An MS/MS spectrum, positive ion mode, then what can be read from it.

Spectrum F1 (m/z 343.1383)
106.010 141
106.028 999 C6H4NO+
106.953 59
107.017 55
124.019 59
124.040 118
125.045 77 C4H5N4O+
171.072 75
174.990 55
175.089 433
176.090 71
205.976 74
216.121 71
220.098 120
273.056 55
313.208 104
327.074 165
Assignment: [M+H]+ of C17H18N4O4; best candidate, uncertain: 2,5-bis(pyridine-3-carbonylamino)pentanoic acid, O=C(NCCCC(NC(=O)c1cccnc1)C(=O)O)c1cccnc1. A better scan would help confirm this. Confidence 0.62. Eluted at 126 s.
Possible structures for C17H18N4O4 [M+H]+ (probability): 2,5-bis(pyridine-3-carbonylamino)pentanoic acid, O=C(NCCCC(NC(=O)c1cccnc1)C(=O)O)c1cccnc1: 0.62; not listed: 0.38

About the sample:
Source given for the study: animalia
Mass spectrometer: maXis
Preparation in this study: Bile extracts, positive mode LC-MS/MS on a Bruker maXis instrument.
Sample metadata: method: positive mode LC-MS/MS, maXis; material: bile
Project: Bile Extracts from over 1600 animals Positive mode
